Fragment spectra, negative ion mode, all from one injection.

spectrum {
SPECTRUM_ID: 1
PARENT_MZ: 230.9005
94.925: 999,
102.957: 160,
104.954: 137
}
Reads as inorganic or metal-containing ion. Estimated probability 0.80. RT 419 s. Energy setting: 37.

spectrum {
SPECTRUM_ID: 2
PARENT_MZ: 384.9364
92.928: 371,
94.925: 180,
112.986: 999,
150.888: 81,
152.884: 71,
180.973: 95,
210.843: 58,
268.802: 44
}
Reads as inorganic or metal-containing ion. Estimated probability 0.80. RT 423 s. Energy setting: 37.

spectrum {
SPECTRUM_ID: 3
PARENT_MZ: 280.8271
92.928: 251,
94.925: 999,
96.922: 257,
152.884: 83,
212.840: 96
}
Reads as inorganic or metal-containing ion. Estimated probability 0.80. RT 420 s. Energy setting: 37.

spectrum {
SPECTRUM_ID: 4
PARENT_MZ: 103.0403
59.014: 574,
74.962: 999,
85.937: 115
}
Composition C4H7O3-; not identified further. Much of the strong signal is not assigned to this ion. The spectrum may be mixed. RT 421 s. Energy setting: 37.

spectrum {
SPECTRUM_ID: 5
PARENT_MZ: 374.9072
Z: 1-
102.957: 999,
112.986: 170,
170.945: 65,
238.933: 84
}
Likely salt cluster ion: C5H5O10ClNa5-. Estimated probability 0.97. RT 423 s. Energy setting: 37.

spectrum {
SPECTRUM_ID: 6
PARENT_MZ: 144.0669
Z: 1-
51.983: 151,
58.030: 999 [C2H4NO- (loss of C4H6O2)],
79.002: 130,
84.118: 118,
101.944: 145,
102.056: 681 [C4H8NO2- (loss of C2H2O)],
128.966: 149,
144.067: 189 [precursor]
}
Tentatively 4-acetamidobutanoate, CC(=O)NCCCC(=O)O (C6H11NO3, [M-H]-). Class: Carboxylic acids and derivatives. Estimated probability 0.61. RT 421 s. Energy setting: 37.
Chance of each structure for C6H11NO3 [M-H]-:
4-acetamidobutanoate, CC(=O)NCCCC(=O)O: 0.61
2-acetamidobutanoic acid, CCC(NC(C)=O)C(=O)O: 0.08
something else: 0.31

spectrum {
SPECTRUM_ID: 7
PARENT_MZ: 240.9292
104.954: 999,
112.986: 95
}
Reads as inorganic or metal-containing ion. Estimated probability 0.65. RT 422 s. Energy setting: 37.

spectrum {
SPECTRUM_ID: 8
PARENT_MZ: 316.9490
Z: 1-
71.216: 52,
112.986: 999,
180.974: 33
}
Likely salt cluster ion: C5HO6F6Na2-. Estimated probability 0.87. RT 418 s. Energy setting: 37.

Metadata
Organism: Mus musculus
MS platform: Thermo Q Exactive Plus Orbitrap
Study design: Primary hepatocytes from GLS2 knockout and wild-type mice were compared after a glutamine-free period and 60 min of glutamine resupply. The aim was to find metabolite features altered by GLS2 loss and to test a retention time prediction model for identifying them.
Genotype: wild type
Treatment: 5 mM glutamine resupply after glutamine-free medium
Time: 60 min after glutamine
Material: primary hepatocytes
Sample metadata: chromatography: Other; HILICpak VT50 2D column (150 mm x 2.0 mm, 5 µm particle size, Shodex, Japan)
Study: GLS2KO vs WT mouse hepatocytes
Repository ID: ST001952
